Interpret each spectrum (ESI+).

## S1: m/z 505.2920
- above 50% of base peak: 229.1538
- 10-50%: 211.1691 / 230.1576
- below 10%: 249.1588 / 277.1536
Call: Peaks explained: 229.1538 C11H21N2O3+, 211.1691 C13H23O2+. Tentatively CCC(C)C(NC(=O)C1CCCN1C(=O)C(NC(=O)C(N)Cc1ccc(O)cc1)C(C)CC)C(=O)O or a related isomer (C26H40N4O6, [M+H]+). (p = 0.53). RT 3.1 min.
Ranked candidates for C26H40N4O6 [M+H]+: CCC(C)C(NC(=O)C1CCCN1C(=O)C(NC(=O)C(N)Cc1ccc(O)cc1)C(C)CC)C(=O)O (0.38); CCC(C)C(NC(=O)C1CCCN1C(=O)C(CC(C)C)NC(=O)C(N)Cc1ccc(O)cc1)C(=O)O (in silico) (0.03); CCC(C)C(NC(=O)C(N)Cc1ccc(O)cc1)C(=O)N1CCCC1C(=O)NC(CC(C)C)C(=O)O (in silico) (0.03); none of these (0.56)

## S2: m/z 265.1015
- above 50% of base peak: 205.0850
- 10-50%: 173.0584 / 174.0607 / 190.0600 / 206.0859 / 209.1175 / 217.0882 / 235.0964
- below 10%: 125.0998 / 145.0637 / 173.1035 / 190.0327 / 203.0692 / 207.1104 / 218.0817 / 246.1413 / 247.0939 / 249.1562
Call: Not annotated. RT 3.2 min.

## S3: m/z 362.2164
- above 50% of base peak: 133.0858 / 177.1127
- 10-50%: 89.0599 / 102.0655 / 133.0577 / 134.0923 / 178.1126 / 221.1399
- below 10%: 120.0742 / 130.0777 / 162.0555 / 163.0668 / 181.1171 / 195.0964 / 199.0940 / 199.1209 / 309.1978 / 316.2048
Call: Low-mass fragments fit 89.0599 C4H9O2+. Commonly read as 89.0599 (polyethylene glycol unit), though other structures fit. RT 3.3 min.

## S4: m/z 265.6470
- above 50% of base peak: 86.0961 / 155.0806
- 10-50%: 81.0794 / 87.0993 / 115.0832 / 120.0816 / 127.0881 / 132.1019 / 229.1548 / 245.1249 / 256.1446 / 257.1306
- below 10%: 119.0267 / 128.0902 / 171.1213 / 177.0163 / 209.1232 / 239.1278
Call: Unassigned. RT 3.4 min.

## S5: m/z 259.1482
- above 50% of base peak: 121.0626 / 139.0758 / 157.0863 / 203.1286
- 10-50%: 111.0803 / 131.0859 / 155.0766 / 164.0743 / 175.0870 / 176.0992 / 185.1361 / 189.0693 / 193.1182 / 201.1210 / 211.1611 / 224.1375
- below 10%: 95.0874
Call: Unassigned. RT 3.8 min.

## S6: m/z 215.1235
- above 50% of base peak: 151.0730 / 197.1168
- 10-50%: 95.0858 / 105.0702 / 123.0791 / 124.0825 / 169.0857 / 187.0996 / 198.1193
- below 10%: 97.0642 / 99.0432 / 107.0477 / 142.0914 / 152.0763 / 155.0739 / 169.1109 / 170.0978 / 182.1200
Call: Not annotated. RT 3.9 min.

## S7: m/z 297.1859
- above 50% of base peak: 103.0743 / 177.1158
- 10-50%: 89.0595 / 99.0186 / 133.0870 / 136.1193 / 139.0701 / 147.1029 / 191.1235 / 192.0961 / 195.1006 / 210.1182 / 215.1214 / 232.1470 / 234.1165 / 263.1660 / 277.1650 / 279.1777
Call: Precursor loses H2O to 279.1777. Low-mass fragments fit 89.0595 C4H9O2+. Commonly read as 89.0595 (polyethylene glycol unit), though other structures fit. RT 3.9 min.

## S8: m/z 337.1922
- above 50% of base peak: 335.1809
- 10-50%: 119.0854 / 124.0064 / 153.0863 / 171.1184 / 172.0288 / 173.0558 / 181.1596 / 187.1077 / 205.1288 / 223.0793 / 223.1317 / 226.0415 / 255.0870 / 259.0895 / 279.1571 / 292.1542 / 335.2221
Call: Not annotated. RT 4.1 min.

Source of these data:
Species: Mus musculus
Mass spectrometer: maXis
Study design: Mice with atopic dermatitis model samples grouped G1 to G4 were analysed by LC-MS, alongside cultures of Staphylococcus aureus SA113 extracted with different solvents. Blanks and a standard mix were run for quality control.
Preparation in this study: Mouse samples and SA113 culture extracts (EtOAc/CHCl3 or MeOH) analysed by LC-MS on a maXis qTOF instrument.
Group: G3
Project: Staphylococcus aureus SA113 - Mice atopic dermatitis experiments
Keywords: atopic dermatitis, Staphylococcus aureus
